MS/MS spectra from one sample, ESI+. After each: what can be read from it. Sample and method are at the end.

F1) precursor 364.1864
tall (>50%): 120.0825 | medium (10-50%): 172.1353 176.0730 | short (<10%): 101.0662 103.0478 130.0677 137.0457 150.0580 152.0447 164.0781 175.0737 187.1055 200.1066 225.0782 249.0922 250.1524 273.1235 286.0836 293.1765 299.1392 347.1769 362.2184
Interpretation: Tentative composition C21H27NNaO3+. Another ion of the same compound would help confirm this. Much of the strong signal is not assigned to this ion. Observed at 3.4 min.

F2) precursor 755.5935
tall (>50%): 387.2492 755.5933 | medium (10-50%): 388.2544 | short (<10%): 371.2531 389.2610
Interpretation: Ranked ion formulas (unconfirmed): C44H84O7P+ (score 0.31, explains 100%). Observed at 10.8 min.

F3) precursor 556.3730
tall (>50%): 497.2970 [C25H47NaO6P+] | medium (10-50%): 104.1062 [C5H14NO+] 146.9833 [C4H4O4P+] 498.2921 [C24H46NNaO6P+] | short (<10%): 118.0886 120.0818 [C8H10N+] 143.0668 146.9575 164.9831 188.0120 277.1719 299.1746 373.1414 373.2484 392.3308 453.2797 496.2611 496.3021 497.1944 499.2848 500.3091 540.3025
Interpretation: Tentative composition C28H56NNaO6P+. Likely class: Glycerophospholipids. (p = 0.52). Observed at 6.4 min.

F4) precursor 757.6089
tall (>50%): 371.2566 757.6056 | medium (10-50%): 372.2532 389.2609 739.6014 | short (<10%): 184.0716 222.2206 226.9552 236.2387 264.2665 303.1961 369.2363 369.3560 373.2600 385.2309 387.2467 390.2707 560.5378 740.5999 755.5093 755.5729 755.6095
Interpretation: Ranked ion formulas (unconfirmed): C46H81N2O6+ (score 0.15, explains 87%). Mass differences fit H2O to 739.6014. Observed at 9.2 min.

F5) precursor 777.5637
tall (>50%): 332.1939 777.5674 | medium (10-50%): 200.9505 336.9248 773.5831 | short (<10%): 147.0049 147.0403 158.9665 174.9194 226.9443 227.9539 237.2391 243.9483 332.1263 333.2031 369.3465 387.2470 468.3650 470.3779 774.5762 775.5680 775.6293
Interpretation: Tentative composition C44H82KO8+. Another ion of the same compound would help confirm this. Observed at 9.5 min.

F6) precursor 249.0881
tall (>50%): 189.0646 | medium (10-50%): 118.0650 133.0758 161.0726 190.0701 207.0757 | short (<10%): 104.0505 116.0509 117.0582 132.0456 133.0426 134.0625 162.0596 162.0769 190.0183 208.0887 235.0720 236.0781 249.0894
Interpretation: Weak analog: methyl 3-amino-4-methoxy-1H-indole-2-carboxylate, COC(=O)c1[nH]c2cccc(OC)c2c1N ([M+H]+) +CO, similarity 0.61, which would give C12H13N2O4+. Ranked ion formulas (unconfirmed): C12H13N2O4+ (score 0.12, explains 62%). Small ions: 118.0650 C8H8N+. Observed at 3.5 min.

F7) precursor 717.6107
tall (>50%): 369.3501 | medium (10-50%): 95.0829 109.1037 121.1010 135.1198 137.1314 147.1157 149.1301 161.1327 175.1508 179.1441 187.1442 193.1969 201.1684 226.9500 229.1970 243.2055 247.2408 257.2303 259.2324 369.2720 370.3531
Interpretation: Small ions: 161.1327 C12H17+, 121.1010 C9H13+. Observed at 10.0 min.

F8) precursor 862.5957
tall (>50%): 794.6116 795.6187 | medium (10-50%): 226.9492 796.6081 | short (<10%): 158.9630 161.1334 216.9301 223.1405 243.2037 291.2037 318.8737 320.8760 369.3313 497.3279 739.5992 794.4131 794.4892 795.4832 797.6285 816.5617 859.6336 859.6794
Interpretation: Tentative composition C47H86NNaO9P+. Another ion of the same compound would help confirm this. Observed at 9.5 min.

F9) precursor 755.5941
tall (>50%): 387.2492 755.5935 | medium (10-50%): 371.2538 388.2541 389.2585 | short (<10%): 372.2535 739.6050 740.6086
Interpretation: Ranked ion formulas (unconfirmed): C44H84O7P+ (score 0.29, explains 95%). Observed at 10.3 min.

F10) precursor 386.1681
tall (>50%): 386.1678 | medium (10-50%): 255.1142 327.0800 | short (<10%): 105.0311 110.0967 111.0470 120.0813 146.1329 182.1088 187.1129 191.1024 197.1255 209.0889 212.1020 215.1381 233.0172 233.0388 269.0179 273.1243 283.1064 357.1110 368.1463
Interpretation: Small ions: 120.0813 C8H10N+, 110.0967 C7H12N+. Observed at 3.4 min.

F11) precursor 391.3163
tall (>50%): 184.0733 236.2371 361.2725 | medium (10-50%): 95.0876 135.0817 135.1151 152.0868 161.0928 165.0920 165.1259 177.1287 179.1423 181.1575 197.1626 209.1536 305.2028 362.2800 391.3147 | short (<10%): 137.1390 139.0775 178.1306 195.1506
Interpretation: No annotation. Observed at 7.7 min.

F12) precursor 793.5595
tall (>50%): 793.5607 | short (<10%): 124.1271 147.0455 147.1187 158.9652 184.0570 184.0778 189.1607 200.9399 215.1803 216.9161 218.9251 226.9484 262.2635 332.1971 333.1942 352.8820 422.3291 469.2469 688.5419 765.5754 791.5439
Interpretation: Tentative composition C45H79NO8P+. Observed at 9.2 min.

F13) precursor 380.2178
tall (>50%): 120.0832 221.1286 [C12H17N2O2+] | medium (10-50%): 130.0873 [C6H12NO2+] 158.0933 176.1057 [C11H14NO+] 177.1067 222.1256 [C16H16N+] 223.1462 [C17H19+] 249.1160 | short (<10%): 124.1146 168.0900 173.0943 187.1420 203.1238 204.0908 205.0859 [C12H13O3+] 265.0998 279.1668 292.1108 318.1923 323.0998 339.2133
Interpretation: [M+H]+ of C19H29N3O5; a weak lead is Thr-Leu-Phe, CC(C)CC(NC(=O)C(N)C(C)O)C(=O)NC(Cc1ccccc1)C(=O)O or something close to it. Likely class: Polypeptides. This scan alone may not settle the call. (p = 0.52). Observed at 3.1 min.
Candidates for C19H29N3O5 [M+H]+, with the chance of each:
Thr-Leu-Phe, CC(C)CC(NC(=O)C(N)C(C)O)C(=O)NC(Cc1ccccc1)C(=O)O (0.09)
Thr-Phe-Leu, CC(C)CC(NC(=O)C(Cc1ccccc1)NC(=O)C(N)C(C)O)C(=O)O (0.05)
Thr-Phe-Ile, CCC(C)C(NC(=O)C(Cc1ccccc1)NC(=O)C(N)C(C)O)C(=O)O (0.04)
Thr-Ile-Phe, CCC(C)C(NC(=O)C(N)C(C)O)C(=O)NC(Cc1ccccc1)C(=O)O (0.04)
none of these (0.78)

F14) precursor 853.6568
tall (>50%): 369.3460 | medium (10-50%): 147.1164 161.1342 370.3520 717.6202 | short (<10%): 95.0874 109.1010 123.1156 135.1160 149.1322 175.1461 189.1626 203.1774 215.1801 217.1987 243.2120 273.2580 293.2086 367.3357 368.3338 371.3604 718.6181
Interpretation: Small ions: 149.1322 C11H17+, 109.1010 C8H13+. Observed at 9.2 min.

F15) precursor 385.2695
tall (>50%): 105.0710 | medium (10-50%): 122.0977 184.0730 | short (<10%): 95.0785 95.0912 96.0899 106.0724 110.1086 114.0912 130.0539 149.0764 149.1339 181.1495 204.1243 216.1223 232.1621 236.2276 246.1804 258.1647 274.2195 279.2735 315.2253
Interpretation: Ranked ion formulas (unconfirmed): C20H37N2O5+ (score 0.25, explains 64%). Small ions: 122.0977 C8H12N+. Observed at 7.7 min.

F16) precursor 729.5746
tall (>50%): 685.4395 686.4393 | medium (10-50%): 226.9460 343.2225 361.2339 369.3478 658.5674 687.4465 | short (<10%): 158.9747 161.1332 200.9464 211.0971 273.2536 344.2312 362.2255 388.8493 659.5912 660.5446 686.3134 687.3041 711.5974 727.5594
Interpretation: Small ions: 161.1332 C12H17+. Observed at 10.2 min.

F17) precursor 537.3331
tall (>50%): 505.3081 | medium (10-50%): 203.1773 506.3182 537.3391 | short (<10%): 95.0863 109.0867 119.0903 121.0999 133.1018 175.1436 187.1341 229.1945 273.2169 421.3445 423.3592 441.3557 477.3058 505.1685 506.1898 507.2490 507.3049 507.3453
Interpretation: Tentative composition C26H51NO8P+. The selected precursor is its M+1 isotope peak. Observed at 5.3 min.

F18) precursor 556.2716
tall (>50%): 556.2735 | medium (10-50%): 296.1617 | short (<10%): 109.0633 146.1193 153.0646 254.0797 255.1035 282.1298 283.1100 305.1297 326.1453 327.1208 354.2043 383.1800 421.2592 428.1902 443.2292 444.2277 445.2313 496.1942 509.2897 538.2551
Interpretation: Tentative composition C26H45NNaO8S+. The selected precursor is its M+2 isotope peak. (p = 0.59). Observed at 4.2 min.

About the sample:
Source given for the study: animalia
Acquired on: maXis
Preparation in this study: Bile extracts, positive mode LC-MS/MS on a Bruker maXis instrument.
Method: positive mode LC-MS/MS, maXis
Material: bile
Project: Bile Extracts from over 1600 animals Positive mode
